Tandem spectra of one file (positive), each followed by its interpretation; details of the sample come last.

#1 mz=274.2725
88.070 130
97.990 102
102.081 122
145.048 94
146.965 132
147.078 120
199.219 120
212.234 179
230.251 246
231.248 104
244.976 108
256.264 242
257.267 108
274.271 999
Composition C16H36NO2+; not identified further. A better scan would help confirm this. Much of the strong signal is not assigned to this ion. Eluted at 335 s.

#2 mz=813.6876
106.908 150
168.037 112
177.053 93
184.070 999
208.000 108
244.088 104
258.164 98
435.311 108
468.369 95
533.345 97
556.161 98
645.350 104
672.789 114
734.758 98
Tentative composition C47H94N2O6P+. Eluted at 383 s.

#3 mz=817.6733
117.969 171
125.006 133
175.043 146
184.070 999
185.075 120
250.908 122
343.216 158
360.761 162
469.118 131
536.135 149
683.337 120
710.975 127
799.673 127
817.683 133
Tentative composition C46H94N2O7P+. A better scan would help confirm this. Eluted at 403 s.

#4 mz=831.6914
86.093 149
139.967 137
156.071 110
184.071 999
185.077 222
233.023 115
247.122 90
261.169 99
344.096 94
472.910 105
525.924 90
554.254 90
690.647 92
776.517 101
Tentative composition C47H96N2O7P+. Eluted at 407 s.
Fragment ions: m/z 690.647 C41H89NO4P+

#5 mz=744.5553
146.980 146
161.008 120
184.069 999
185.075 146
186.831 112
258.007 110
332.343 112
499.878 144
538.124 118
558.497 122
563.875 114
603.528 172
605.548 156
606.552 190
Tentative composition C41H79NO8P+. Eluted at 429 s.

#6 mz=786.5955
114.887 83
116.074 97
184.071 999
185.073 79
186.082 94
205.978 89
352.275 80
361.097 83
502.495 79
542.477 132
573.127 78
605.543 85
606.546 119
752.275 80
Tentative composition C44H85NO8P+. Eluted at 430 s.

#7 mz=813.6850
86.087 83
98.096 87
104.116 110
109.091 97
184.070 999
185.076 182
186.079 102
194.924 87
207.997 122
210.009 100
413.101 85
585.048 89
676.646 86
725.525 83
Tentative composition C47H94N2O6P+. Eluted at 435 s.

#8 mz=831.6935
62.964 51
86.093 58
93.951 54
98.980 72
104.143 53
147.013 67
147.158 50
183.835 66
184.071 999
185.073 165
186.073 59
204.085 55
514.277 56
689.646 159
Tentative composition C47H96N2O7P+. Eluted at 436 s.

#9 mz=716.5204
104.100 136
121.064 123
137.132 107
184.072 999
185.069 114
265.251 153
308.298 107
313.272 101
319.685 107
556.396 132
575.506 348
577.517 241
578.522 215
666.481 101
Tentative composition C39H75NO8P+. Likely class: Glycerophospholipids. (p = 0.74). Eluted at 474 s.
Fragment ions: m/z 121.064 C8H9O+ | m/z 137.132 C10H17+ | m/z 265.251 C18H33O+ | m/z 313.272 C19H37O3+ | m/z 556.396 C27H59NO8P+ | m/z 575.506 C37H67O4+ | m/z 577.517 C37H69O4+ | m/z 666.481 C38H69NO6P+ (CH6O2 lost)

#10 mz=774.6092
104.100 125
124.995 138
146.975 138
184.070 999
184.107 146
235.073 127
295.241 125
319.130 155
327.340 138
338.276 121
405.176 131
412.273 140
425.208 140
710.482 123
Tentative composition C42H85N3O7P+. Another ion of the same compound would help confirm this. (p = 0.51). Eluted at 476 s.
Fragment ions: m/z 184.107 C8H14N3O2+

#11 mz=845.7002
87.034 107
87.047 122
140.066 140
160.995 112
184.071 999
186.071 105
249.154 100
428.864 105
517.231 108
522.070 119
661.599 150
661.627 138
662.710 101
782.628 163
Tentatively the lipid PC O-40:3 (C48H92NO7P, [M+NH4]+). What was isolated is the M+2 isotope of that ion. (p = 0.50). Eluted at 477 s.

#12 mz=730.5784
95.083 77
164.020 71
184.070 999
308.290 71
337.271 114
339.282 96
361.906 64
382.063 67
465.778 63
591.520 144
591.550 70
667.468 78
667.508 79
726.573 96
Tentative composition C41H81NO7P+. A better scan would help confirm this. Eluted at 488 s.

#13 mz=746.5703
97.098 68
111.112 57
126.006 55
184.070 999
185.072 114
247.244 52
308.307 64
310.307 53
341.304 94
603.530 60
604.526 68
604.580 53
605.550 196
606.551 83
Composition C41H81NO8P+; not identified further. Eluted at 496 s.

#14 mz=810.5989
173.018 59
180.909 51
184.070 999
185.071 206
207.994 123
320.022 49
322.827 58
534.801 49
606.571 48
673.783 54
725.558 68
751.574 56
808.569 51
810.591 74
Tentative composition C46H85NO8P+. Eluted at 497 s.

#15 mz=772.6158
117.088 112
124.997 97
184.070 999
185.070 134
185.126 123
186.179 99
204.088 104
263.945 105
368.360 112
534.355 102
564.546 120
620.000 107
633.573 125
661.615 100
Tentative composition C44H87NO7P+. A better scan would help confirm this. Eluted at 503 s.

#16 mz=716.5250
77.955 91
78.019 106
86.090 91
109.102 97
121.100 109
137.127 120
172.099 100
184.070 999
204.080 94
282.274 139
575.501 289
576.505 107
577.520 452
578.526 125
Tentative composition C39H75NO8P+. Eluted at 509 s.

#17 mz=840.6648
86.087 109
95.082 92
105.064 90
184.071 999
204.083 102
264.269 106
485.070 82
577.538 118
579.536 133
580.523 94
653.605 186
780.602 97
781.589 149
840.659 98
Tentatively the lipid PC O-40:5 (C48H88NO7P, [M+NH4]+). What was isolated is the M+1 isotope of that ion. (p = 0.55). Eluted at 517 s.

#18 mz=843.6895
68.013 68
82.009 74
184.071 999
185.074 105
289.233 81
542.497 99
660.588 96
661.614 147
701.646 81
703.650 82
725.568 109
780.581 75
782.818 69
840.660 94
Tentative composition C48H96N2O7P+. A better scan would help confirm this. (p = 0.72). Eluted at 518 s.
Fragment ions: m/z 68.013 C3H2NO+ | m/z 660.588 C42H78NO4+

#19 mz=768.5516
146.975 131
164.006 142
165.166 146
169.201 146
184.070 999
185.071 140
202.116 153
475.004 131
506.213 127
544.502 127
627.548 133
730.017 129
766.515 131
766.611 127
Tentative composition C43H79NO8P+. Eluted at 523 s.

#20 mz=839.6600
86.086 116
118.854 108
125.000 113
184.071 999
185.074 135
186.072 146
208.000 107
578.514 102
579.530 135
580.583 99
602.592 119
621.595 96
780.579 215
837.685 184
Tentatively the lipid PC O-40:5 (C48H88NO7P, [M+NH4]+). (p = 0.57). Eluted at 535 s.
Fragment ions: m/z 125.000 C2H6O4P+ | m/z 578.514 C36H68NO4+ | m/z 579.530 C37H71O4+ | m/z 580.583 C41H74N+

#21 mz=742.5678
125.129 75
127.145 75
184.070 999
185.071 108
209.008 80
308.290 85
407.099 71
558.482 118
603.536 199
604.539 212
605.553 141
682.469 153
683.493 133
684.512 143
Tentative composition C42H81NO7P+. A better scan would help confirm this. Eluted at 537 s.

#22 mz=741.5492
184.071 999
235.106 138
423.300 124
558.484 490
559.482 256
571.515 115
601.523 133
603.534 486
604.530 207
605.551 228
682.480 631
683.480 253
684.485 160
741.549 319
Tentative composition C39H79N2NaO7P+. A better scan would help confirm this. (p = 0.64). Eluted at 545 s.
Fragment ions: m/z 682.480 C36H70NNaO7P+ (C3H9N lost) | m/z 741.549 precursor

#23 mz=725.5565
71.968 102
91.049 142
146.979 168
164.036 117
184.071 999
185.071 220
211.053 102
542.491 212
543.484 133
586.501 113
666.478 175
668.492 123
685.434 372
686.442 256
Tentative composition C41H78N2O6P+. Eluted at 554 s.

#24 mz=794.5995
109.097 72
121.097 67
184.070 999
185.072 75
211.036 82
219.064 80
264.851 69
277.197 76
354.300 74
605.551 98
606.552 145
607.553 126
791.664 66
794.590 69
Composition C46H85NO7P+; not identified further. A better scan would help confirm this. Eluted at 570 s.

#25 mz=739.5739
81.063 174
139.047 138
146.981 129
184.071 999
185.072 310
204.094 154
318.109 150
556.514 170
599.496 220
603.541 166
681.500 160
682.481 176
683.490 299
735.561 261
Tentative composition C42H80N2O6P+. Eluted at 574 s.

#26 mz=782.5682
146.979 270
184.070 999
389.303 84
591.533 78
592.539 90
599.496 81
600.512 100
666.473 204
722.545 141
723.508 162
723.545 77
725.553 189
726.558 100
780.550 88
Tentative composition C44H81NO8P+. Eluted at 590 s.

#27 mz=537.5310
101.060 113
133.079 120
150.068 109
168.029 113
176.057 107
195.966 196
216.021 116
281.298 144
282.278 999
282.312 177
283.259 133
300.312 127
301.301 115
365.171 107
Tentative composition C34H69N2O2+. A better scan would help confirm this. Eluted at 628 s.

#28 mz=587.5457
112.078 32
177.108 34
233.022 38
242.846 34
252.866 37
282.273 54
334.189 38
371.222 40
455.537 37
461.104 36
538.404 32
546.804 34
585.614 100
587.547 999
Composition C36H72N2NaO2+; not identified further. Another ion of the same compound would help confirm this. Eluted at 629 s.

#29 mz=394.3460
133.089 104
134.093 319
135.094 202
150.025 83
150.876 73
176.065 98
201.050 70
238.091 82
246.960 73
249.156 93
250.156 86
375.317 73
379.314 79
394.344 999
Tentative composition C28H44N+. A better scan would help confirm this. Eluted at 633 s.

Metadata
Acquired on: maXis
Run type: blank
Study: 3D WinCF Tubes
Keywords: cystic fibrosis
